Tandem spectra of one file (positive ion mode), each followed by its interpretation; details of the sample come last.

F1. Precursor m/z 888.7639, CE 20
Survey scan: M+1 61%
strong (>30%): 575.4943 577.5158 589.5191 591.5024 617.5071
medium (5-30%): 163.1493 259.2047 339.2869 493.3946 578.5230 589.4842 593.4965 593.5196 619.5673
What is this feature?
Tentative composition C55H102NO7+. Class: Glycerolipids. A better scan would help confirm this. Elutes at 451 s.
Peaks: 259.2047: C18H27O+ | 575.4943: C36H65NO4+• | 577.5158: C37H69O4+ | 589.4842: C37H65O5+ | 589.5191: C38H69O4+ | 619.5673: C40H75O4+

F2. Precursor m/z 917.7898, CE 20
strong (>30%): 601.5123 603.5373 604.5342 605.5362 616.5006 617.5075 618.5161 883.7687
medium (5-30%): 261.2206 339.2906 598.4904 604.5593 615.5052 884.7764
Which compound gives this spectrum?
Tentative composition C57H106NO7+. What was isolated is the M+1 isotope of that ion. Elutes at 452 s.

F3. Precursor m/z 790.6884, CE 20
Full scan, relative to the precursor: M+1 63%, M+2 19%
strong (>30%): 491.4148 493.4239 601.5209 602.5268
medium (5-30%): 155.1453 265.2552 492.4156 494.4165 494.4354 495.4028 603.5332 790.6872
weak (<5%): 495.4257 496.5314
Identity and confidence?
Tentative composition C49H92NO6+. Elutes at 452 s.
Peaks: 493.4239: C31H57O4+ | 495.4028: C30H55O5+ | 601.5209: C39H69O4+ | 602.5268: C39H70O4+• | 603.5332: C39H71O4+ | 790.6872: C49H92NO6+ precursor

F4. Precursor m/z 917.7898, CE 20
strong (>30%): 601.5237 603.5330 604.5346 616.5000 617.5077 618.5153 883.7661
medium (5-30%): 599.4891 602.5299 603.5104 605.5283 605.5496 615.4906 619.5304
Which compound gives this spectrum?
Tentative composition C57H106NO7+. What was isolated is the M+1 isotope of that ion. Elutes at 453 s.

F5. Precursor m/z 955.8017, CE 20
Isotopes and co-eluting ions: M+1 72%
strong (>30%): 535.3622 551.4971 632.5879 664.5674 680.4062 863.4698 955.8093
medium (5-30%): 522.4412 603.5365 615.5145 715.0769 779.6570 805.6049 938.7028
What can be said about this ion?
The ion is C59H107N2O7+. This ion alone may not settle the call. Elutes at 453 s.

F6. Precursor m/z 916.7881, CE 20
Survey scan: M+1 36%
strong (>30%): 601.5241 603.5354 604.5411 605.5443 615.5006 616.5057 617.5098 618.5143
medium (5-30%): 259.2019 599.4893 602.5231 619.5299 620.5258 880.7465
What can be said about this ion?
The ion is C57H104NO7+. Class: Glycerolipids. What was isolated is the M+2 isotope of that ion. Elutes at 453 s.

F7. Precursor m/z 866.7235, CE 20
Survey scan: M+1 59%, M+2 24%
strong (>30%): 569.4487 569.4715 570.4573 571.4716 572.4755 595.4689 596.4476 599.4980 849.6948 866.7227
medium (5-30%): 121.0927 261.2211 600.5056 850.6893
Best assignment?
The ion is C55H96NO6+. A better scan would help confirm this. Elutes at 454 s.

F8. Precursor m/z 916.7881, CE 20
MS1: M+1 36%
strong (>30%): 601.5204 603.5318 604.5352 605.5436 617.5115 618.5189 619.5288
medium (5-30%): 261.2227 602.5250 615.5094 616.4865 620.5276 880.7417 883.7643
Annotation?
Tentative composition C57H104NO7+. What was isolated is the M+2 isotope of that ion. Elutes at 454 s.

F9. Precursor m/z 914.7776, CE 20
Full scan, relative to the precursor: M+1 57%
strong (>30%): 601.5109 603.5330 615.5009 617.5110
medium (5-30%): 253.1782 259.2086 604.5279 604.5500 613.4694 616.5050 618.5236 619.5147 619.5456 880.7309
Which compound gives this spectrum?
Tentative composition C57H104NO7+. Elutes at 455 s.
Peaks: 603.5330: C39H71O4+ | 604.5279: C38H70NO4+ | 604.5500: C35H74NO6+ | 613.4694: C38H63NO5+• | 615.5009: C39H67O5+ | 617.5110: C39H69O5+ | 618.5236: C39H70O5+•

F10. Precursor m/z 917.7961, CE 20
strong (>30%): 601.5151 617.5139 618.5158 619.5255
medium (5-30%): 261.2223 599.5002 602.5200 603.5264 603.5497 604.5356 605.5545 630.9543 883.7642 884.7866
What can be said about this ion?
The ion is C57H106NO7+. What was isolated is the M+1 isotope of that ion. Elutes at 455 s.

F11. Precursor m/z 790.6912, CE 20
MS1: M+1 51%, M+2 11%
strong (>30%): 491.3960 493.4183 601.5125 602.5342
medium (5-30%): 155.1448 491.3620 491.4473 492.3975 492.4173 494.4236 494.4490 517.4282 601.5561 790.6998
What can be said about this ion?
The ion is C49H92NO6+. A better scan would help confirm this. Elutes at 455 s.

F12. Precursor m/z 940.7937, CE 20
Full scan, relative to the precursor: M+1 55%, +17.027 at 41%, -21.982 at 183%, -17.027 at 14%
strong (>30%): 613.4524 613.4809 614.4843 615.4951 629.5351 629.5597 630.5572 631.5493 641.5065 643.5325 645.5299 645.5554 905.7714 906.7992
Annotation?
Tentative composition C59H106NO7+. Elutes at 455 s.
Peaks: 613.4809: C39H65O5+ | 615.4951: C39H67O5+ | 629.5351: C37H73O7+ | 630.5572: C41H74O4+• | 631.5493: C37H75O7+ | 643.5325: C41H71O5+ | 645.5299: C40H71NO5+•
Ranked candidates for C59H102O7 [M+NH4]+: CCCCCC=CCC=CCCCCCCCC(=O)OCC(CO)(COC(=O)CCCCCCCC=CCC=CCCCCC)COC(=O)CCCCCCCC=CCC=CCCCCC, p=20% | not listed, p=80%

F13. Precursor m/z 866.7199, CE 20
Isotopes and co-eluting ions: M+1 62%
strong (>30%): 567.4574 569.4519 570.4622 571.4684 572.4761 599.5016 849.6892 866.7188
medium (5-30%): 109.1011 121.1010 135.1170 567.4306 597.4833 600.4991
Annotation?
The ion is C55H96NO6+. Elutes at 455 s.

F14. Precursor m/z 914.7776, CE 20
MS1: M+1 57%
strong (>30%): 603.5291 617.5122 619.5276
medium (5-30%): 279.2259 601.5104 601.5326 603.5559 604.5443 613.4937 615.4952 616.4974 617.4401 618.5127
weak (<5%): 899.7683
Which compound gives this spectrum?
Tentative composition C57H104NO7+. Elutes at 456 s.
Peaks: 603.5559: C36H75O6+ | 604.5443: C39H72O4+• | 615.4952: C39H67O5+ | 617.4401: C37H61O7+ | 617.5122: C39H69O5+ | 619.5276: C39H71O5+

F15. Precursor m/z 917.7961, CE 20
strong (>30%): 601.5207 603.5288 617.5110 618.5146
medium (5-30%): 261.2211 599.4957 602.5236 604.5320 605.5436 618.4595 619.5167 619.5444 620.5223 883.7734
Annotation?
The ion is C57H106NO7+. What was isolated is the M+1 isotope of that ion. Elutes at 456 s.

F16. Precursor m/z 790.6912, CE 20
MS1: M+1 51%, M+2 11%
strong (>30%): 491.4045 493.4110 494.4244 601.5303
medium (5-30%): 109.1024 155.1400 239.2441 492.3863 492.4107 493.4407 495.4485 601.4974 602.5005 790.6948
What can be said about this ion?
The ion is C49H92NO6+. A better scan would help confirm this. Elutes at 456 s.

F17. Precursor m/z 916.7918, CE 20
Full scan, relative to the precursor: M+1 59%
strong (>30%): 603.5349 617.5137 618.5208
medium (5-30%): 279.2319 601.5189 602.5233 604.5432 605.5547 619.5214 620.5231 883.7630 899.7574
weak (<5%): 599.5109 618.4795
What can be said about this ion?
Tentative composition C57H106NO7+. Elutes at 457 s.
Peaks: 279.2319: C18H31O2+ | 601.5189: C39H69O4+ | 602.5233: C39H70O4+• | 603.5349: C39H71O4+ | 604.5432: C39H72O4+• | 617.5137: C39H69O5+ | 618.5208: C39H70O5+•

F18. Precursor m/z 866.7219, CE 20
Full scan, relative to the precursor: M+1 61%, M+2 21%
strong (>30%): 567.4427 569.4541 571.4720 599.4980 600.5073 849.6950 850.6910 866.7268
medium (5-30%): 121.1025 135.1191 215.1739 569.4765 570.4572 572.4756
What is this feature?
The ion is C55H96NO6+. A better scan would help confirm this. Elutes at 457 s.
Peaks: 567.4427: C37H59O4+ | 569.4541: C37H61O4+ | 569.4765: C34H65O6+ | 571.4720: C37H63O4+ | 849.6950: C55H93O6+ | 850.6910: C54H92NO6+ | 866.7268: C55H96NO6+ precursor

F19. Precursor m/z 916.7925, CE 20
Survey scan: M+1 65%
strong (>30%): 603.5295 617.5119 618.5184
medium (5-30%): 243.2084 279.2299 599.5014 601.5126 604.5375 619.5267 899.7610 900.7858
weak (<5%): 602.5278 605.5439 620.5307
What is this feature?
Tentative composition C57H106NO7+. Elutes at 458 s.
Peaks: 599.5014: C39H67O4+ | 617.5119: C39H69O5+ | 618.5184: C39H70O5+• | 619.5267: C39H71O5+

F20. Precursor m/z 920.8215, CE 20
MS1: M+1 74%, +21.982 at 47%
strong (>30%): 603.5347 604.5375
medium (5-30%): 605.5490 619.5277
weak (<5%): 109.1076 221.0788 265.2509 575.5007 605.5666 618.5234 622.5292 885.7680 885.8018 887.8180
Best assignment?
Tentative composition C57H110NO7+. Elutes at 458 s.
Peaks: 575.5007: C37H67O4+ | 603.5347: C39H71O4+ | 605.5490: C39H73O4+ | 619.5277: C39H71O5+

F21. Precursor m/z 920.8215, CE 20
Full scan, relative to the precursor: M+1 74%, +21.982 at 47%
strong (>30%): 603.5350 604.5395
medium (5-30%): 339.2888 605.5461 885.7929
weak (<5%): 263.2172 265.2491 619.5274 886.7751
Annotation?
Tentative composition C57H110NO7+. Elutes at 458 s.
Peaks: 339.2888: C21H39O3+ | 603.5350: C39H71O4+ | 885.7929: C57H105O6+

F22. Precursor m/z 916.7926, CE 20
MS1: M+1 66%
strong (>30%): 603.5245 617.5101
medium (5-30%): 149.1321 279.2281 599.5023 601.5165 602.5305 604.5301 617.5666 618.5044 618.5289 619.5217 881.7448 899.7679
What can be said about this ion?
The ion is C57H106NO7+. Elutes at 459 s.

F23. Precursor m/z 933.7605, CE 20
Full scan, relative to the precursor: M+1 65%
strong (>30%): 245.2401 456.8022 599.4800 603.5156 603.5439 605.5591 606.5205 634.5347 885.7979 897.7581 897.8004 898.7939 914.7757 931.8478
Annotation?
The ion is C59H101N2O6+. This ion alone may not settle the call. Elutes at 460 s.
Peaks: 603.5156: C42H67O2+ | 603.5439: C38H71N2O3+ | 605.5591: C38H73N2O3+ | 606.5205: C38H70O5+• | 634.5347: C43H70O3+•

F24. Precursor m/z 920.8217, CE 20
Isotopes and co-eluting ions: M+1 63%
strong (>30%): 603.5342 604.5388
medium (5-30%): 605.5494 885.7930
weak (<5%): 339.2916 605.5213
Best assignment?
Tentative composition C57H110NO7+. Elutes at 461 s.
Peaks: 603.5342: C39H71O4+ | 605.5494: C39H73O4+ | 885.7930: C57H105O6+

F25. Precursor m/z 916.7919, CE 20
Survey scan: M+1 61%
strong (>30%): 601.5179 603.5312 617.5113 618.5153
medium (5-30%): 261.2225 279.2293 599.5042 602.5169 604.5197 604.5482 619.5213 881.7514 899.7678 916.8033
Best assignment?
Tentative composition C57H106NO7+. Elutes at 463 s.
Peaks: 261.2225: C18H29O+ | 599.5042: C39H67O4+ | 601.5179: C39H69O4+ | 602.5169: C38H68NO4+ | 603.5312: C39H71O4+ | 604.5482: C35H74NO6+ | 617.5113: C39H69O5+ | 899.7678: C57H103O7+ | 916.8033: C57H106NO7+ precursor

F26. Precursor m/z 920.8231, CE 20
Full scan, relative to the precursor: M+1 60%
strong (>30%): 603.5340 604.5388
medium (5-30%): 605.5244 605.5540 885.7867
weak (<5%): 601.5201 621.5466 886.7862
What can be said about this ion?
Tentative composition C57H110NO7+. Class: Glycerolipids. Elutes at 464 s.
Peaks: 603.5340: C39H71O4+ | 605.5540: C39H73O4+ | 621.5466: C39H73O5+ | 885.7867: C57H105O6+ | 886.7862: C56H104NO6+

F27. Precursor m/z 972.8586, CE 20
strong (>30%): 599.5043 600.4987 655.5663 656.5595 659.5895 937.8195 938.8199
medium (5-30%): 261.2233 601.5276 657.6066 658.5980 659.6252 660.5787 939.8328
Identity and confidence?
Tentative composition C61H114NO7+. Elutes at 465 s.
Peaks: 599.5043: C39H67O4+ | 600.4987: C38H66NO4+ | 655.5663: C43H75O4+ | 656.5595: C42H74NO4+ | 658.5980: C39H80NO6+ | 659.6252: C43H81NO3+• | 660.5787: C38H78NO7+ | 937.8195: C61H109O6+ | 938.8199: C60H108NO6+

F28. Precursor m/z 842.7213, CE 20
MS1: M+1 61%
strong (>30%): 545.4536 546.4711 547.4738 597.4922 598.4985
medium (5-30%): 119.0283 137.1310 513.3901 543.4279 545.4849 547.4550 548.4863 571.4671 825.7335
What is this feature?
The ion is C53H96NO6+. A better scan would help confirm this. Elutes at 465 s.

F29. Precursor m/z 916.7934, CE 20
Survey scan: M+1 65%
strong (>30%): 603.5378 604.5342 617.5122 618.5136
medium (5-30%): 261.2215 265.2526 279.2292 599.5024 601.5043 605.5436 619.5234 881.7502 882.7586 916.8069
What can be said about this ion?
Tentative composition C57H106NO7+. Elutes at 465 s.
Peaks: 261.2215: C18H29O+ | 265.2526: C18H33O+ | 599.5024: C39H67O4+ | 601.5043: C35H69O7+ | 603.5378: C39H71O4+ | 617.5122: C39H69O5+ | 882.7586: C56H100NO6+ | 916.8069: C57H106NO7+ precursor

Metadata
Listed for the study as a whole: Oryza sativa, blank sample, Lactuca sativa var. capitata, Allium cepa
MS platform: Waters Xevo G2 Q-Tof
Sample: tissue: seed; cultivar: Kizakino natane; organism: Brassica napus
Data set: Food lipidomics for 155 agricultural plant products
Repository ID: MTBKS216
